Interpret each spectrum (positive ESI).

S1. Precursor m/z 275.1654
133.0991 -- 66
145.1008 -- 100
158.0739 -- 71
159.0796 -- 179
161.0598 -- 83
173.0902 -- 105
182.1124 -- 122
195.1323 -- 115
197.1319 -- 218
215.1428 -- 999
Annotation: C17H23O3+; most likely C17H22O3 as [M+H]+. No structure assigned. Confidence 0.72. It comes off at 281 s.
Peaks:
  m/z 145.1008 C11H13+
  m/z 159.0796 C11H11O+
  m/z 161.0598 C10H9O2+
  m/z 197.1319 C15H17+ (C2H6O3 lost)
  m/z 215.1428 C15H19O+ (C2H4O2 lost)

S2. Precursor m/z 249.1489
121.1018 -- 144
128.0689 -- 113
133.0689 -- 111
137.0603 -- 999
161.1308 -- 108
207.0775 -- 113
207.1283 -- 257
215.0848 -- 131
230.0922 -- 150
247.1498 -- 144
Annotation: Best ion formula, uncertain: C15H21O3+. Some main peaks are unassigned, so the spectrum may be mixed. It comes off at 301 s.

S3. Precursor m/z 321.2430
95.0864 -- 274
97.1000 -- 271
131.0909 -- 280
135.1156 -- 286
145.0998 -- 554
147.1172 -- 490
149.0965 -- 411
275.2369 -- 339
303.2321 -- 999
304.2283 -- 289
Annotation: C20H33O3+; most likely C20H32O3 as [M+H]+. No structure assigned. Some main peaks are unassigned, so the spectrum may be mixed. It comes off at 310 s.

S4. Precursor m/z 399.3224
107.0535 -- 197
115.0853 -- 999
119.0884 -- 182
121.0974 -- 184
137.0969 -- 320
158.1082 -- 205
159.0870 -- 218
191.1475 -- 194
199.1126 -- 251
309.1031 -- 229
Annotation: Tentative formulas, best first: C22H43N2O4+ (score 0.75, explains 54%). Top candidate: [M+H]+ of C22H42N2O4. If C22H43N2O4+: peaks explained: 199.1126 C14H15O+, 137.0969 C9H13O+, 121.0974 C4H13N2O2+, 115.0853 C5H11N2O+. It comes off at 312 s.

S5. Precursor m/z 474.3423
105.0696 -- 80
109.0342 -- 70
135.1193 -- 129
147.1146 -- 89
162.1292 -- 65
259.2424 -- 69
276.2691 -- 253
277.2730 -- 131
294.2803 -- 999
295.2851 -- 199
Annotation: Best ion formula, uncertain: C25H48NO7+. Confidence 0.86. It comes off at 316 s.
Peaks:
  m/z 105.0696 C8H9+
  m/z 162.1292 C11H16N+
  m/z 259.2424 C19H31+
  m/z 276.2691 C19H34N+
  m/z 294.2803 C19H36NO+

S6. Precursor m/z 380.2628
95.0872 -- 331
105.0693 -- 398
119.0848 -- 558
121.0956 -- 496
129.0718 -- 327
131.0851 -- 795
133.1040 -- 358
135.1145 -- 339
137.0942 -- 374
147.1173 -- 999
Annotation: Low-mass fragments fit 147.1173 C11H15+. It comes off at 343 s.

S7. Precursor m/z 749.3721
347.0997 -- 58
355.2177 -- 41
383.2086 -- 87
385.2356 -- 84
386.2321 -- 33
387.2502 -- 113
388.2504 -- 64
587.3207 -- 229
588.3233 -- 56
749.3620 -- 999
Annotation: Best ion formula, uncertain: C37H58NaO14+. Confidence 0.60. It comes off at 347 s.
Peaks:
  m/z 347.0997 C14H19O10+
  m/z 383.2086 C20H31O7+
  m/z 587.3207 C31H48NaO9+

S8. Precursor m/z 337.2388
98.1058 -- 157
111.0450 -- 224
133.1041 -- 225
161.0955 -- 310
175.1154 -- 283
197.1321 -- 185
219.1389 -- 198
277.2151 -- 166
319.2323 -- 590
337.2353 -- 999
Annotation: C20H33O4+; most likely C20H32O4 as [M+H]+. No structure assigned. It comes off at 347 s.

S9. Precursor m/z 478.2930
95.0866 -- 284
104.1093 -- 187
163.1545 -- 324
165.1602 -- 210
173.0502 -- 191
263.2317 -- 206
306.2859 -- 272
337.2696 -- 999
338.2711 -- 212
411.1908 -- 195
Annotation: Best ion formula, uncertain: C23H45NO7P+. It comes off at 348 s.

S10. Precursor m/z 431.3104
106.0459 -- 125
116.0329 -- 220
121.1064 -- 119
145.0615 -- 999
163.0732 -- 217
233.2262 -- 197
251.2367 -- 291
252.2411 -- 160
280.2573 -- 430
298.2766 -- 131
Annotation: Ion formula C22H43N2O6+; adduct and structure open. This scan alone may not settle the call. It comes off at 363 s.

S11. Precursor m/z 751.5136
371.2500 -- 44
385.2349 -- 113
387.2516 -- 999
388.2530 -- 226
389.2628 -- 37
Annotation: Best ion formula, uncertain: C44H72NaO8+. Confidence 0.73. It comes off at 372 s.

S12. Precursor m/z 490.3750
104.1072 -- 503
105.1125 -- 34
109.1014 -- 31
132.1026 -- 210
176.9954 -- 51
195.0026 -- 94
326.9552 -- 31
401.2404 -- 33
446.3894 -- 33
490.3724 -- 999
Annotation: Likely LDGCC 16:0, CCCCCCCCCCCCCCCC(=O)OCC(O)COC(OCC[N+](C)(C)C)C(=O)[O-] or a close isomer (C26H51NO7, [M+H]+). Confidence 0.75. It comes off at 376 s.
Structure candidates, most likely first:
  0.15 LDGCC 16:0, CCCCCCCCCCCCCCCC(=O)OCC(O)COC(OCC[N+](C)(C)C)C(=O)[O-] as [M+H]+
  0.06 LDGCC 16:0, CCCCCCCCCCCCCCCC(=O)OCC(O)COC(OCC[N+](C)(C)C)C(=O)O as [M]+
  0.79 not listed
Peaks:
  m/z 104.1072 C5H14NO+
  m/z 109.1014 C8H13+
  m/z 132.1026 C6H14NO2+
  m/z 490.3724 C26H52NO7+ (precursor)

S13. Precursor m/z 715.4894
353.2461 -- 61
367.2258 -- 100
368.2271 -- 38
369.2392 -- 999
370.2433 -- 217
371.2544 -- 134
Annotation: Tentative formulas, best first: C39H72O9P+ (score 0.33, explains 92%). It comes off at 404 s.

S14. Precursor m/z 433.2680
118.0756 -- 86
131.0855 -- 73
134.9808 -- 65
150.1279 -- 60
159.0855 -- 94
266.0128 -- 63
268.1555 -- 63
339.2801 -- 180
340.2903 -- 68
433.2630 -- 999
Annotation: Low-mass fragments fit 150.1279 C10H16N+, 131.0855 C10H11+. It comes off at 415 s.

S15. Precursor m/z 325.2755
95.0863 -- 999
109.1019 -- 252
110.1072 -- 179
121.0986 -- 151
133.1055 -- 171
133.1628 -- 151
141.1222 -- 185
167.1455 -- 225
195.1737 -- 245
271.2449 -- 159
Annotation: Best ion formula, uncertain: C20H37O3+. This scan alone may not settle the call. Some main peaks are unassigned, so the spectrum may be mixed. It comes off at 420 s.

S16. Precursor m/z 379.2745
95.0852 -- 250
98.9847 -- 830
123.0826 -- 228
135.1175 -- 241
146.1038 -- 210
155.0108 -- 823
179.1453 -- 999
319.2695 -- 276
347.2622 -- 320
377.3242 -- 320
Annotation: Low-mass fragments fit 135.1175 C10H15+. It comes off at 429 s.

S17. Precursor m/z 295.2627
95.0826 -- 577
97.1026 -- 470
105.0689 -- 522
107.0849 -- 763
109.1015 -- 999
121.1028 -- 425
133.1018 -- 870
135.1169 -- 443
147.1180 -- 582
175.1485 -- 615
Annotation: Ion formula C19H35O2+; adduct and structure open. Some main peaks are unassigned, so the spectrum may be mixed. It comes off at 434 s.

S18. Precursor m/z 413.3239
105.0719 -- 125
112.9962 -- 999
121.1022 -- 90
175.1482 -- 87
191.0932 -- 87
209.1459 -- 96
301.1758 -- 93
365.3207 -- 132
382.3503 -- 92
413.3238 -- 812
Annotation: Mass differences fit CH4S to 365.3207. Low-mass fragments fit 121.1022 C9H13+. It comes off at 440 s.

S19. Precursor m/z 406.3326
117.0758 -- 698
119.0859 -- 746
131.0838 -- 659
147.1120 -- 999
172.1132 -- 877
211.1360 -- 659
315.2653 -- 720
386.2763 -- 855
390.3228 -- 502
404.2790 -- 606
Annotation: Best ion formula, uncertain: C25H44NO3+. It comes off at 451 s.

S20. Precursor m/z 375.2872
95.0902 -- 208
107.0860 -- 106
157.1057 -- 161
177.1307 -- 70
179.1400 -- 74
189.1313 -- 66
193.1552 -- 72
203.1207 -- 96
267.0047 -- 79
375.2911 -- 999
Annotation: Low-mass fragments fit 107.0860 C8H11+. It comes off at 454 s.

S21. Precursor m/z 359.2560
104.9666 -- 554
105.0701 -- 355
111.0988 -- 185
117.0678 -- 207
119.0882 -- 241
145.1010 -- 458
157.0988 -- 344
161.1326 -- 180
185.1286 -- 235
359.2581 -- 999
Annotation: Best ion formula, uncertain: C21H36NaO3+. Another ion of the same compound would help confirm this. It comes off at 459 s.

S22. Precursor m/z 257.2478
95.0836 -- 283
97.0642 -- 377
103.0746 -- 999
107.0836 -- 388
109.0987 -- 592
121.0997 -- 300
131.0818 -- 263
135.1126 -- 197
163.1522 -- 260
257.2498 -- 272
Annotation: Best ion formula, uncertain: C16H33O2+. Some main peaks are unassigned, so the spectrum may be mixed. It comes off at 464 s.

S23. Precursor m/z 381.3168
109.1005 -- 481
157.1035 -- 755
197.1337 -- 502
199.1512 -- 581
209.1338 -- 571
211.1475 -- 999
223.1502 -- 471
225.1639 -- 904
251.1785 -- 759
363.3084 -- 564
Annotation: Best ion formula, uncertain: C27H41O+. This scan alone may not settle the call. It comes off at 474 s.

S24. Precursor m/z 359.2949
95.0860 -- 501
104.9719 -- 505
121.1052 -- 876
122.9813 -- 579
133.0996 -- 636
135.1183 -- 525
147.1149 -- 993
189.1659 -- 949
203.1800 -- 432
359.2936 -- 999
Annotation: Ion formula C24H39O2+; adduct and structure open. Some main peaks are unassigned, so the spectrum may be mixed. It comes off at 476 s.

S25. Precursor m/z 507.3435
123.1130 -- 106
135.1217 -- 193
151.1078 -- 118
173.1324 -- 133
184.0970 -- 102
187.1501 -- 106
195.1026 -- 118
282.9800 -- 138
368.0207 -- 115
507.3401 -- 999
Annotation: Not annotated. It comes off at 476 s.

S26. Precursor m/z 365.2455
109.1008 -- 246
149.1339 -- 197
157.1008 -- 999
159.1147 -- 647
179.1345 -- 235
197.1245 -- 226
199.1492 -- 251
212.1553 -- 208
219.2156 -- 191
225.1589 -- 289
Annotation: Low-mass fragments fit 149.1339 C11H17+. It comes off at 485 s.

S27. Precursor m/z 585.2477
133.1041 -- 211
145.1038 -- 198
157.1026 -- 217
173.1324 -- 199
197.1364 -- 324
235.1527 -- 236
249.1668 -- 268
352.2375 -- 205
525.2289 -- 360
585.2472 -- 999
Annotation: Mass differences fit C2H4O2 to 525.2289. Low-mass fragments fit 157.1026 C12H13+. It comes off at 492 s.

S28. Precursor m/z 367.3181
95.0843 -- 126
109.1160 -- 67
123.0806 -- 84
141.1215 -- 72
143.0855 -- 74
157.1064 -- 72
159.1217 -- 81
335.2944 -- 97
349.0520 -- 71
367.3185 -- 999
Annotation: Mass differences fit CH4O to 335.2944. Low-mass fragments fit 143.0855 C11H11+. It comes off at 498 s.

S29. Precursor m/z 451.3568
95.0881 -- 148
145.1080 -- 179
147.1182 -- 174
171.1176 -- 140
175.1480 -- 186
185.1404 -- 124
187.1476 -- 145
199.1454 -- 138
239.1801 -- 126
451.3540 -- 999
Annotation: Best ion formula, uncertain: C31H47O2+. It comes off at 499 s.

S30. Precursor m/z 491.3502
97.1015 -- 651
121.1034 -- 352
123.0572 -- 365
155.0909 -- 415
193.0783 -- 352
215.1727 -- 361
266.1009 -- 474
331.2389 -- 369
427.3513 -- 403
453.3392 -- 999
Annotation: Low-mass fragments fit 97.1015 C7H13+. It comes off at 499 s.

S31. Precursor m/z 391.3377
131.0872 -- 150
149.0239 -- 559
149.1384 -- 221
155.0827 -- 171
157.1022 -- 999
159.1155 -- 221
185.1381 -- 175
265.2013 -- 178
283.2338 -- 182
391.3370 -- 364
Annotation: Low-mass fragments fit 157.1022 C12H13+. It comes off at 503 s.

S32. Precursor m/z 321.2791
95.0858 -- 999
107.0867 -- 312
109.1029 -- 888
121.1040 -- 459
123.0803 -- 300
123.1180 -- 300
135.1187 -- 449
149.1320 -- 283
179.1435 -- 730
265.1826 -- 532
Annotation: Ion formula C21H37O2+; adduct and structure open. Some main peaks are unassigned, so the spectrum may be mixed. It comes off at 504 s.

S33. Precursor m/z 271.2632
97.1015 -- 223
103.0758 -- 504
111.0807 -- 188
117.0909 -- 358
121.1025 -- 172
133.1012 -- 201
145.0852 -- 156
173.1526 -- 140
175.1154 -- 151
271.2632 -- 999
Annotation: Likely Methyl hexadecanoate, CCCCCCCCCCCCCCCC(=O)OC or a close isomer (C17H34O2, [M+H]+). It comes off at 515 s.

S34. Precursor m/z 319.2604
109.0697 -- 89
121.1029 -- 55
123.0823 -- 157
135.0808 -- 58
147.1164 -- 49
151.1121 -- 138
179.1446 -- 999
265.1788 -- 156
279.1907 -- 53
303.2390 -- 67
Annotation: Tentatively the lipid FA 18:1 methyl ester (C19H36O2, [M+Na]+). Another ion of the same compound would help confirm this. Confidence 0.51. It comes off at 518 s.
Peaks:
  m/z 147.1164 C11H15+
  m/z 151.1121 C10H15O+
  m/z 179.1446 C12H19O+

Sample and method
Organism: Oculina patagonica
Mass spectrometer: maXis
Method: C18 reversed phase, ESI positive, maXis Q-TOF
Material: coral tissue
Treatment: coral with the two vibrios in separate membranes
Setting: 28 °C
Title: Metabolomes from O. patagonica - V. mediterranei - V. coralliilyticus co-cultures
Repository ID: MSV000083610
